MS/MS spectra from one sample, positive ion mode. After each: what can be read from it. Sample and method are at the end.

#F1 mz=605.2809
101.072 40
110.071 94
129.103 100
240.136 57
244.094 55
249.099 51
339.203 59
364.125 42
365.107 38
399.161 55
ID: Low-mass fragments fit 101.072 C4H9N2O+. tR 0.6 min.

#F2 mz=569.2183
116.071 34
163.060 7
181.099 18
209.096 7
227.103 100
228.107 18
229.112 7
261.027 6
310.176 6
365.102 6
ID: Tentative formulas, best first: C32H35ClN2NaO4+ (100% of fragment height). Low-mass fragments fit 116.071 C5H10NO2+. tR 0.7 min.

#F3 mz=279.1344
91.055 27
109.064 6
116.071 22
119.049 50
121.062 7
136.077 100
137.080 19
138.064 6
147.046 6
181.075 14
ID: [M+H]+ of C14H18N2O4; a weak lead is tyrosyl-proline, NC(Cc1ccc(O)cc1)C(=O)N1CCCC1C(=O)O or something close to it. Likely class: Carboxylic acids and derivatives. Confidence 0.57. tR 0.9 min.
Ranked candidates for C14H18N2O4 [M+H]+: tyrosyl-proline, NC(Cc1ccc(O)cc1)C(=O)N1CCCC1C(=O)O (57%); other (43%)
Assigned peaks: 91.055: C7H7+; 109.064: C7H9O+; 116.071: C5H10NO2+; 119.049: C8H7O+; 121.062: C3H9N2O3+; 136.077: C8H10NO+; 147.046: C9H7O2+

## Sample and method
Species: Homo sapiens
Mass spectrometer: maXis
Study design: Untargeted LC-MS metabolomics of human breast milk samples to detect maternal drugs and dietary compounds in milk. The runs are milk samples from mothers plus blanks; there is no experimental group design.
Material: breast milk
Method: RPLC positive mode, maXis impact HD
Study: human breast milk metabolomics (positive mode)
